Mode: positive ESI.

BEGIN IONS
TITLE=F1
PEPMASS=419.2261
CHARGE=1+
55.055 23 C4H7+
67.054 14 C5H7+
69.070 15 C5H9+
79.054 7 C6H7+
81.070 11 C6H9+
83.086 71 C6H11+
85.065 7 C5H9O+
93.070 7 C7H9+
95.086 15 C7H11+
97.065 10 C6H9O+
97.101 48 C7H13+
99.044 12 C5H7O2+
107.086 16 C8H11+
111.081 33 C7H11O+
125.096 69 C8H13O+
126.092 6
129.091 10 C7H13O2+
133.101 6 C10H13+
135.081 10 C9H11O+
137.096 7 C9H13O+
139.076 12 C8H11O2+
157.086 38 C8H13O3+
171.102 16 C9H15O3+
175.097 55 C8H15O4+
176.100 7
189.112 57 C9H17O4+
213.112 97 C11H17O4+
214.116 13
227.128 100 C12H19O4+
228.131 13
231.122 39 C11H19O5+
245.138 39 C12H21O5+
246.142 7
383.206 20 C20H31O7+ (loss of 2 H2O)
401.217 50 C20H33O8+ (loss of H2O)
402.220 20
END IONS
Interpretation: Best ion formula, uncertain: C20H35O9+. Retention 3.9 min.

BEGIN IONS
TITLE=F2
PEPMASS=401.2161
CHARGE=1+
55.055 29 C4H7+
59.050 14 C3H7O+
67.054 24 C5H7+
69.070 29 C5H9+
81.070 25 C6H9+
83.086 100 C6H11+
91.890 11
93.070 18 C7H9+
95.086 30 C7H11+
97.065 19 C6H9O+
97.101 48 C7H13+
99.044 22 C5H7O2+
107.086 42 C8H11+
109.065 12 C7H9O+
109.101 20 C8H13+
111.081 40 C7H11O+
119.086 12 C9H11+
121.101 13 C9H13+
123.081 13 C8H11O+
125.096 61 C8H13O+
126.100 11
135.081 20 C9H11O+
139.076 15 C8H11O2+
141.091 13 C8H13O2+
149.096 13 C10H13O+
153.091 15 C9H13O2+
157.086 16 C8H13O3+
161.096 14 C11H13O+
171.102 20 C9H15O3+
175.097 25 C8H15O4+
180.102 16
189.112 38 C9H17O4+
213.112 22 C11H17O4+
227.128 25 C12H19O4+
275.127 12
401.217 24 C20H33O8+ precursor
END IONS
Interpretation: Best ion formula, uncertain: C20H33O8+. Estimated probability 0.70. Retention 3.9 min.

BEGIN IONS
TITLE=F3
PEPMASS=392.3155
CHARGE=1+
57.070 6 C4H9+
71.086 9 C5H11+
81.070 23 C6H9+
83.086 7 C6H11+
93.070 11 C7H9+
95.086 20 C7H11+
105.070 6 C8H9+
107.086 18 C8H11+
109.101 19 C8H13+
119.086 8 C9H11+
121.101 14 C9H13+
133.101 10 C10H13+
135.117 18 C10H15+
147.117 19 C11H15+
149.023 61 C8H5O3+
149.133 17 C11H17+
150.027 10
161.132 15 C12H17+
163.148 11 C12H19+
175.148 10 C13H19+
189.164 6 C14H21+
195.138 6 C12H19O2+
201.164 11 C15H21+
211.148 6 C16H19+
215.180 15 C16H23+
221.154 6 C14H21O2+
247.169 12 C16H23O2+
261.185 10 C17H25O2+
275.200 9 C18H27O2+
321.257 6 C24H33+ (loss of H9NO3)
339.268 7 C24H35O+ (loss of 2 H2O + NH3)
357.279 71 C24H37O2+ (loss of H2O + NH3)
358.282 21
374.305 100 C24H40NO2+ (loss of H2O)
375.309 27
392.316 30 C24H42NO3+ precursor
END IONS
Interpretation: Tentatively CC(CCC(=O)O)C1CCC2C3C(O)CC4CC(N)CCC4(C)C3CCC12C or a related isomer (C24H41NO3, [M+H]+). Estimated probability 0.51. Retention 3.9 min.
Possible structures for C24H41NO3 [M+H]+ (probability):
12% CC(CCC(=O)O)C1CCC2C3C(O)CC4CC(N)CCC4(C)C3CCC12C
8% CC(CCC(=O)O)C1CCC2C3CCC4CC(N)CCC4(C)C3CC(O)C12C
80% other

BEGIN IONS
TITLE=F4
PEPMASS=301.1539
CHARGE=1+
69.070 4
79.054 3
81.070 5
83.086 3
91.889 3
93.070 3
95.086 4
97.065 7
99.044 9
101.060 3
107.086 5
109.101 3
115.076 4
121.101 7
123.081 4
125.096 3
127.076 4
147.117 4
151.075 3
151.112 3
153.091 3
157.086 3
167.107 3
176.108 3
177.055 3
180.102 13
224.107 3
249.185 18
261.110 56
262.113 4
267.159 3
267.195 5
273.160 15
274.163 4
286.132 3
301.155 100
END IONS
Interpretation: Best ion formula, uncertain: C17H21N2O3+. A better scan would help confirm this. Retention 3.9 min.

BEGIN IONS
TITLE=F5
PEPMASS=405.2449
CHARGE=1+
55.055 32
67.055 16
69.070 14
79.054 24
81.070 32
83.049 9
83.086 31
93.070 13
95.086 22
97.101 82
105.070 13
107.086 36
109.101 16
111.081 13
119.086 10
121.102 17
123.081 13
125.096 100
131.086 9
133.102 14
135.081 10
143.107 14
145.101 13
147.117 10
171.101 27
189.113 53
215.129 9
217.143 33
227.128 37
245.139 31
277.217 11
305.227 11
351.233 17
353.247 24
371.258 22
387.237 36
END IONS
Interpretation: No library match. No confident formula. Precursor loses H2S to 371.258. By mass alone: 171.101 C9H15O3+, 147.117 C11H15+, 145.101 C11H13+, 143.107 C8H15O2+, 135.081 C9H11O+, 133.102 C10H13+, 131.086 C10H11+, 125.096 C8H13O+, 123.081 C8H11O+, 121.102 C9H13+, 119.086 C9H11+, 111.081 C7H11O+, 109.101 C8H13+, 107.086 C8H11+, 105.070 C8H9+, 97.101 C7H13+, 95.086 C7H11+, 93.070 C7H9+, 83.086 C6H11+, 83.049 C5H7O+, 81.070 C6H9+, 79.054 C6H7+, 69.070 C5H9+, 67.055 C5H7+, 55.055 C4H7+. Retention 3.9 min.

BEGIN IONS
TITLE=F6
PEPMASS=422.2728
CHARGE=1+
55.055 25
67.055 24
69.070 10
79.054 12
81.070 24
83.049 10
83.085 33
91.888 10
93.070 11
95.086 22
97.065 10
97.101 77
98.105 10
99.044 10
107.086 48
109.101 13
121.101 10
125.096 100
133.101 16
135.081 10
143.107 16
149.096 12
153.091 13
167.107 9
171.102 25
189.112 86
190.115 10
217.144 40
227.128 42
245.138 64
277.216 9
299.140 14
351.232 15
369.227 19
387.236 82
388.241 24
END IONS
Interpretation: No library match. No confident formula. Precursor loses H2O + NH3 to 387.236. By mass alone: 171.102 C9H15O3+, 153.091 C9H13O2+, 149.096 C10H13O+, 143.107 C8H15O2+, 135.081 C9H11O+, 133.101 C10H13+, 125.096 C8H13O+, 121.101 C9H13+, 109.101 C8H13+, 107.086 C8H11+, 99.044 C5H7O2+, 97.101 C7H13+, 97.065 C6H9O+, 95.086 C7H11+, 93.070 C7H9+, 83.085 C6H11+, 83.049 C5H7O+, 81.070 C6H9+, 79.054 C6H7+, 69.070 C5H9+, 67.055 C5H7+, 55.055 C4H7+. Retention 3.9 min.

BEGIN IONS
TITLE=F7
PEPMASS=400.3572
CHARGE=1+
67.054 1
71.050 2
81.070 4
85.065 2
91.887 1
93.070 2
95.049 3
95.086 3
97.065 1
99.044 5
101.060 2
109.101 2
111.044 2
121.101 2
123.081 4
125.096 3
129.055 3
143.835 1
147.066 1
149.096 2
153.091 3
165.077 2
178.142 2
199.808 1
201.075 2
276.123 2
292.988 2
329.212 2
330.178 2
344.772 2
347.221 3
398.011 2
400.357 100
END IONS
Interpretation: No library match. No confident formula. By mass alone: 153.091 C9H13O2+, 149.096 C10H13O+, 129.055 C6H9O3+, 125.096 C8H13O+, 123.081 C8H11O+, 121.101 C9H13+, 111.044 C6H7O2+, 109.101 C8H13+, 101.060 C5H9O2+, 99.044 C5H7O2+, 97.065 C6H9O+, 95.086 C7H11+, 95.049 C6H7O+, 93.070 C7H9+, 85.065 C5H9O+, 81.070 C6H9+, 71.050 C4H7O+, 67.054 C5H7+. Retention 4.0 min.

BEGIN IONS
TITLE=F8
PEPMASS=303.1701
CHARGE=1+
124.076 4 C7H10NO+
134.097 2
148.076 6 C9H10NO+
166.086 16 C9H12NO2+
180.102 4 C10H14NO2+
226.123 2
228.126 2
230.141 5
243.149 92 C15H19N2O+ (loss of C2H4O2)
244.153 17
257.164 2
267.149 3
285.159 5 C17H21N2O2+ (loss of H2O)
287.138 3
303.170 100 C17H23N2O3+ precursor
END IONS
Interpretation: Tentatively CCC1=C(C)C(=O)NC1=Cc1[nH]c(C)c(CCC(=O)O)c1C or a related isomer (C17H22N2O3, [M+H]+). Class: Tetrapyrroles and derivatives. Estimated probability 0.52. Retention 4.0 min.
Possible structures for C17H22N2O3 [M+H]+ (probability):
29% CCC1=C(C)C(=O)NC1=Cc1[nH]c(C)c(CCC(=O)O)c1C
5% CCC1=C(CC)C(=Cc2[nH]cc(CCC(=O)O)c2C)NC1=O
4% CCC1=C(C)C(=O)NC1=Cc1cc(C)c(CCCC(=O)O)[nH]1
62% other

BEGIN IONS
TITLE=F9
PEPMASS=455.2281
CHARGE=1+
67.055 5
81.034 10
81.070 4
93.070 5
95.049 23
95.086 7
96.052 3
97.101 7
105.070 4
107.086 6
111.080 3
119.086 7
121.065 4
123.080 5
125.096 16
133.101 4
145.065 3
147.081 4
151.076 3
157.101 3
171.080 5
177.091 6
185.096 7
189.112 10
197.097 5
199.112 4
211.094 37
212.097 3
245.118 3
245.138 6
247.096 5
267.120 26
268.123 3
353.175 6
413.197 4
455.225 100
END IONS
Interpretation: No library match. No confident formula. By mass alone: 157.101 C12H13+, 151.076 C9H11O2+, 133.101 C10H13+, 125.096 C8H13O+, 123.080 C8H11O+, 121.065 C8H9O+, 119.086 C9H11+, 111.080 C7H11O+, 107.086 C8H11+, 105.070 C8H9+, 97.101 C7H13+, 95.086 C7H11+, 95.049 C6H7O+, 93.070 C7H9+, 81.070 C6H9+, 81.034 C5H5O+, 67.055 C5H7+. Retention 4.0 min.

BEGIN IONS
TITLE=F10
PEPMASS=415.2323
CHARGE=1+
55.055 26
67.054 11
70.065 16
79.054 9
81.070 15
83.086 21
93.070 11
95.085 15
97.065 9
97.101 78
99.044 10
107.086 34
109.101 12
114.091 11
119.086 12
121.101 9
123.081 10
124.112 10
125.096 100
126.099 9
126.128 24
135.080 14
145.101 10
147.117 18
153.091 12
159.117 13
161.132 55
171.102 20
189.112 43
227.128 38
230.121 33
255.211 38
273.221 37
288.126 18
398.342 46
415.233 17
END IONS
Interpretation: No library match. No confident formula. By mass alone: 171.102 C9H15O3+, 161.132 C12H17+, 159.117 C12H15+, 147.117 C11H15+, 145.101 C11H13+, 135.080 C9H11O+, 126.128 C8H16N+, 125.096 C8H13O+, 124.112 C8H14N+, 123.081 C8H11O+, 121.101 C9H13+, 119.086 C9H11+, 114.091 C6H12NO+, 109.101 C8H13+, 107.086 C8H11+, 99.044 C5H7O2+, 97.101 C7H13+, 97.065 C6H9O+, 95.085 C7H11+, 93.070 C7H9+, 83.086 C6H11+, 81.070 C6H9+, 79.054 C6H7+, 70.065 C4H8N+, 67.054 C5H7+, 55.055 C4H7+. Retention 4.0 min.

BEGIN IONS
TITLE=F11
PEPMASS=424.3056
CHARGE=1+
95.085 5 C7H11+
121.101 4 C9H13+
143.086 5 C11H11+
145.101 7 C11H13+
157.101 5 C12H13+
159.117 4
185.133 4 C14H17+
193.123 3
197.133 4 C15H17+
199.148 6 C15H19+
209.133 8 C16H17+
211.148 4
213.164 4
225.164 5 C17H21+
227.143 9 C16H19O+
235.148 15
243.138 10
245.154 17
253.159 16
254.162 4
271.169 27
272.173 6
285.185 5
297.185 6
307.242 9 C23H31+
317.226 17
318.229 5
335.237 44 C24H31O+ (loss of H11NO4)
336.240 13
353.247 100 C24H33O2+ (loss of H9NO3)
354.251 28
371.258 37 C24H35O3+ (loss of 2 H2O + NH3)
372.261 10
389.268 26 C24H37O4+ (loss of H2O + NH3)
390.272 7
407.278 3
END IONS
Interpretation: [M+NH4]+ of C24H38O5; best candidate, uncertain: 7-Ketodeoxycholic acid, CC(CCC(=O)O)C1CCC2C3C(=O)CC4CC(O)CCC4(C)C3CC(O)C12C. Estimated probability 0.67. Retention 4.0 min.
Possible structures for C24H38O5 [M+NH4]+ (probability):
67% 7-Ketodeoxycholic acid, CC(CCC(=O)O)C1CCC2C3C(=O)CC4CC(O)CCC4(C)C3CC(O)C12C
33% other

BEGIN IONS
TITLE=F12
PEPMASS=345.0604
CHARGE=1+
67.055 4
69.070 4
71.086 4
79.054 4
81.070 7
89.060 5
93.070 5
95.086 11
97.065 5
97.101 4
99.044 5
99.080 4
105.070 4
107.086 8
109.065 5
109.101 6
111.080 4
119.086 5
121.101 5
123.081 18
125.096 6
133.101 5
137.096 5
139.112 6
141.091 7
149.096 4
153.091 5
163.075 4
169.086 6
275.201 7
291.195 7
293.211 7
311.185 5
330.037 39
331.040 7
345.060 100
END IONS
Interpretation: Composition C17H13O8+; not identified further. Retention 4.0 min.

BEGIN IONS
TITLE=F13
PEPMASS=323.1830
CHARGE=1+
55.055 3 C4H7+
69.070 3 C5H9+
71.050 3 C4H7O+
81.070 5 C6H9+
87.044 3 C4H7O2+
93.070 6 C7H9+
95.086 7 C7H11+
97.065 4 C6H9O+
99.044 3 C5H7O2+
99.081 4 C6H11O+
101.060 3 C5H9O2+
107.085 3 C8H11+
109.065 6 C7H9O+
109.101 4 C8H13+
111.081 6 C7H11O+
113.060 3 C6H9O2+
119.086 4 C9H11+
121.101 4 C9H13+
123.080 5 C8H11O+
125.060 3 C7H9O2+
125.096 5 C8H13O+
133.101 5 C10H13+
134.097 4
143.107 3 C8H15O2+
147.117 3 C11H15+
149.096 3 C10H13O+
151.816 3
153.091 6 C9H13O2+
161.096 3 C11H13O+
179.107 3 C11H15O2+
189.128 3 C13H17O+
207.138 3 C13H19O2+
289.180 5
306.207 4
307.190 3
323.183 100 C16H28NaO5+ precursor
END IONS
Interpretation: C16H28NaO5+; most likely C16H28O5 as [M+Na]+. No structure assigned. Another ion of the same compound would help confirm this. Estimated probability 0.88. Retention 4.0 min.

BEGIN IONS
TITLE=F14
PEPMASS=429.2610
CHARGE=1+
81.070 8 C6H9+
89.060 6
93.070 7 C7H9+
95.049 5 C6H7O+
95.085 6 C7H11+
97.065 5 C6H9O+
99.044 5 C5H7O2+
105.070 5 C8H9+
107.086 7 C8H11+
109.101 3 C8H13+
113.060 4 C6H9O2+
115.039 3 C5H7O3+
119.086 5 C9H11+
123.081 6 C8H11O+
125.096 6 C8H13O+
127.075 6 C7H11O2+
127.112 4 C8H15O+
133.101 8 C10H13+
135.117 5 C10H15+
145.101 4 C11H13+
149.060 17 C9H9O2+
149.096 4 C10H13O+
158.964 4
163.111 4 C11H15O+
167.106 3 C10H15O2+
172.997 3
179.106 4 C11H15O2+
185.133 3 C14H17+
191.107 5 C12H15O2+
193.086 3 C11H13O3+
226.952 3
357.243 4 C23H33O3+ (loss of CH5NaO2)
359.222 5 C22H31O4+ (loss of C2H7NaO)
377.232 3 C22H33O5+ (loss of C2H5Na)
387.187 3
429.261 100 C24H38NaO5+ precursor
END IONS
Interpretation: Best ion formula, uncertain: C24H38NaO5+. Estimated probability 0.55. Retention 4.1 min.

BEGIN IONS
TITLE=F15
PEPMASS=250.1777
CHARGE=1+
50.958 1
57.034 1 C3H5O+
57.070 3 C4H9+
59.050 22 C3H7O+
60.053 1
62.014 1
67.055 1 C5H7+
79.054 1
81.070 3 C6H9+
83.086 1 C6H11+
85.065 1 C5H9O+
91.889 2
93.070 1 C7H9+
95.085 4 C7H11+
107.086 2 C8H11+
109.065 2 C7H9O+
109.101 3 C8H13+
113.060 1 C6H9O2+
119.086 2 C9H11+
121.101 1 C9H13+
123.080 2 C8H11O+
133.065 1
133.101 1 C10H13+
133.956 1
135.117 2 C10H15+
147.117 2 C11H15+
193.872 1
197.938 1
220.248 1
233.117 1
250.178 100 C13H25NNaO2+ precursor
END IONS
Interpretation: Tentatively 13-aminotridec-8-enoic acid, NCCCCC=CCCCCCCC(=O)O or a related isomer (C13H25NO2, [M+Na]+). Another ion of the same compound would help confirm this. Estimated probability 0.62. Retention 4.1 min.

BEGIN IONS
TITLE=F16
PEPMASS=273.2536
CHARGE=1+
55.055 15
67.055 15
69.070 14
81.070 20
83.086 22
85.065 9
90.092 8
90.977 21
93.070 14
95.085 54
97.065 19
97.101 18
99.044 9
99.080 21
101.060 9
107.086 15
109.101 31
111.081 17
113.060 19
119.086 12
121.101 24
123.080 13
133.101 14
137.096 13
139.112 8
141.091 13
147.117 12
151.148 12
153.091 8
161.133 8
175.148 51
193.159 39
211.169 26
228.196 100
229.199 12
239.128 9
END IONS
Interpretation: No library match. Candidate ion formulas, none certain: C15H33N2O2+ 0.32. Precursor loses C2H7N to 228.196. By mass alone: 151.148 C11H19+, 109.101 C8H13+, 101.060 C5H9O2+, 99.080 C6H11O+, 97.101 C7H13+, 95.085 C7H11+, 85.065 C5H9O+, 83.086 C6H11+, 81.070 C6H9+, 69.070 C5H9+, 67.055 C5H7+, 55.055 C4H7+. Retention 4.1 min.
